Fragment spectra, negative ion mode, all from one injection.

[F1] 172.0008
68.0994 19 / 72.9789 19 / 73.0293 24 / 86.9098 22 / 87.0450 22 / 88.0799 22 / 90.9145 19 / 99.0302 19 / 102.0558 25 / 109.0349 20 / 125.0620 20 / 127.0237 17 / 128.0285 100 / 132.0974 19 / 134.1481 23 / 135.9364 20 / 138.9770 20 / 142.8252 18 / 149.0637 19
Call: Not annotated. RT = 169 s CE 25.

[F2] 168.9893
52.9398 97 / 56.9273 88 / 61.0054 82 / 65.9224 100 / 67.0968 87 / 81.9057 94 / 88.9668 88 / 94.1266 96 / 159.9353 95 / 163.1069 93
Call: Likely inorganic or metal-containing ion. RT = 176 s CE 25.

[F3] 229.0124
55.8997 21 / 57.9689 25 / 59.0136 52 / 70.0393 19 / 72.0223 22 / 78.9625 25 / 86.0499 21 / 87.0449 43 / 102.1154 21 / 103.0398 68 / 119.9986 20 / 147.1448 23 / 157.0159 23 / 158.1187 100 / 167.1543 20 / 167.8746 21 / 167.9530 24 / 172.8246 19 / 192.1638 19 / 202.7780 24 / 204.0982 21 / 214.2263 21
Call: Ion formula probably C5H10O8P-. This scan alone may not settle the call. Some main peaks are unassigned, so the spectrum may be mixed. RT = 174 s CE 30.

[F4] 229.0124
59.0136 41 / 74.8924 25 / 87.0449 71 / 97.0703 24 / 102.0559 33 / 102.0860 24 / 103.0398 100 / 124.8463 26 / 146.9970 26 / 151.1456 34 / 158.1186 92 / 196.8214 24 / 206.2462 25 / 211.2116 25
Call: Ion formula probably C5H10O8P-. This scan alone may not settle the call. Some main peaks are unassigned, so the spectrum may be mixed. RT = 176 s CE 30.

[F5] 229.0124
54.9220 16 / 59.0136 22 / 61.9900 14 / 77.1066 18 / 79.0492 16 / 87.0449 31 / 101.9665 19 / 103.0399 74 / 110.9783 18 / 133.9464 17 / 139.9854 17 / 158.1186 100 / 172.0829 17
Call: Ion formula probably C5H10O8P-. This scan alone may not settle the call. Some main peaks are unassigned, so the spectrum may be mixed. RT = 173 s CE 30.

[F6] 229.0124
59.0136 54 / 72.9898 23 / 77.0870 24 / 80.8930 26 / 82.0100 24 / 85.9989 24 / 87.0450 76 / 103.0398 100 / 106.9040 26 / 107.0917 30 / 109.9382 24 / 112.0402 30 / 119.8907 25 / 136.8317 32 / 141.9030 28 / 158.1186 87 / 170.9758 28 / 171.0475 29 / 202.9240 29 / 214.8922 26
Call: The ion is C5H10O8P-. This scan alone may not settle the call. Some main peaks are unassigned, so the spectrum may be mixed. RT = 177 s CE 30.

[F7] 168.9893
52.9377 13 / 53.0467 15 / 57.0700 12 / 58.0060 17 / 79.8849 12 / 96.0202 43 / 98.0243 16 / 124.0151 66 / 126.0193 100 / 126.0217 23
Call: Unassigned. RT = 169 s CE 25.

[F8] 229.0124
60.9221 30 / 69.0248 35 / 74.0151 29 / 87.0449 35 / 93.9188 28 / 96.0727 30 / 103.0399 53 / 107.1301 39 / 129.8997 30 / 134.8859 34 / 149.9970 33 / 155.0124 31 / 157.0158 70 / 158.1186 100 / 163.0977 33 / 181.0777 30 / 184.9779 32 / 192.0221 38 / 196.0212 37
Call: Ion formula probably C5H10O8P-. This scan alone may not settle the call. Some main peaks are unassigned, so the spectrum may be mixed. RT = 168 s CE 30.

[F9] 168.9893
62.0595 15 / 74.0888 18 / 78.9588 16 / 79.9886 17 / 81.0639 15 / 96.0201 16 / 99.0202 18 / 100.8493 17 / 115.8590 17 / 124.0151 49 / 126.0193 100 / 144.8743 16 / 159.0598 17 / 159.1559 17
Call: Unknown. RT = 167 s CE 25.

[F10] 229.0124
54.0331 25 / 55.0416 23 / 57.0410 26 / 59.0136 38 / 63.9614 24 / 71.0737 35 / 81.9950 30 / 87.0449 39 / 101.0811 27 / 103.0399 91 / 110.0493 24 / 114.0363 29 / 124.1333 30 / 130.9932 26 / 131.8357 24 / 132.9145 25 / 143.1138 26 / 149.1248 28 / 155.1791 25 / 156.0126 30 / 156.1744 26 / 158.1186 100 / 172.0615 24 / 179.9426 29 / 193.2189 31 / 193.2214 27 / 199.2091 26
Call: Ion formula probably C5H10O8P-. This scan alone may not settle the call. Some main peaks are unassigned, so the spectrum may be mixed. RT = 170 s CE 30.

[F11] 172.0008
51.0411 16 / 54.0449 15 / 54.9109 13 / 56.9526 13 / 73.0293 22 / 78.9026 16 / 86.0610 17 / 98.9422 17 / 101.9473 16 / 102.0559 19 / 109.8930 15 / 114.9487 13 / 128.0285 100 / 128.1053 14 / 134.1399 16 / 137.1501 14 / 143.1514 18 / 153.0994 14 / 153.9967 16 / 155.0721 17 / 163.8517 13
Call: No annotation. RT = 168 s CE 25.

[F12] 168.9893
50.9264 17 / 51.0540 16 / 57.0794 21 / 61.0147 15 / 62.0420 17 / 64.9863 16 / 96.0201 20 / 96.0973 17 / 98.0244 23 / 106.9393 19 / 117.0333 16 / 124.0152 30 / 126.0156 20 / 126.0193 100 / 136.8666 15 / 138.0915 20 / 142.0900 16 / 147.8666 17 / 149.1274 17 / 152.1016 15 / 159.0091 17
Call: Not annotated. RT = 170 s CE 25.

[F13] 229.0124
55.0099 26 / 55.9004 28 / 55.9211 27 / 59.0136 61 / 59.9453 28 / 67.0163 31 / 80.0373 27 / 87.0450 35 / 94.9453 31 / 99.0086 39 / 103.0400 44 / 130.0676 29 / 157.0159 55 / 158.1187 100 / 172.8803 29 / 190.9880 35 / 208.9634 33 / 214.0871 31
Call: Ion formula probably C5H10O8P-. This scan alone may not settle the call. Some main peaks are unassigned, so the spectrum may be mixed. RT = 169 s CE 30.

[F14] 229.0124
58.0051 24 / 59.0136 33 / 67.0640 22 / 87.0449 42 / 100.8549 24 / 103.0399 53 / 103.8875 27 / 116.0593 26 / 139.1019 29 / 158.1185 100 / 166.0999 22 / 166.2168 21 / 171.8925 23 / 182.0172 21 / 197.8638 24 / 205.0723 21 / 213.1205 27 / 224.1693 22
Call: Ion formula probably C5H10O8P-. This scan alone may not settle the call. Some main peaks are unassigned, so the spectrum may be mixed. RT = 175 s CE 30.

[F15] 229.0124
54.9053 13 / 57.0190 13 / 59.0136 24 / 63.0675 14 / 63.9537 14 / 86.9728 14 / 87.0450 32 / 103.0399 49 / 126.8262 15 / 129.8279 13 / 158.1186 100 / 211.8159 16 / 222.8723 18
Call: Ion formula probably C5H10O8P-. This scan alone may not settle the call. Some main peaks are unassigned, so the spectrum may be mixed. RT = 172 s CE 30.

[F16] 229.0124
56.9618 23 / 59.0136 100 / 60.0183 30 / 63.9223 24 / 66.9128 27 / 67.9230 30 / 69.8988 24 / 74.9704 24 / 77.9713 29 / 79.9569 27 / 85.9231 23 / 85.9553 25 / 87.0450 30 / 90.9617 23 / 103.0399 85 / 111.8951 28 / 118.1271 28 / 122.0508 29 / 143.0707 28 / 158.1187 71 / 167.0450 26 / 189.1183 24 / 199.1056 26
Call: Ion formula probably C5H10O8P-. This scan alone may not settle the call. Some main peaks are unassigned, so the spectrum may be mixed. RT = 171 s CE 30.

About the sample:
Organism: Mus musculus
MS platform: Thermo Scientific Orbitrap Fusion
Preparation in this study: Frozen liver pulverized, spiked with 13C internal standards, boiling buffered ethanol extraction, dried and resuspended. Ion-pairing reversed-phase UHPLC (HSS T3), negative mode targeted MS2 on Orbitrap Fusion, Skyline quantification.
Method: hexose and pentose phosphate analysis with 13C yeast extract standard
Treatment: water (control)
Genotype: Gpd2 knockout
Material: liver
Time: 2 days
Study: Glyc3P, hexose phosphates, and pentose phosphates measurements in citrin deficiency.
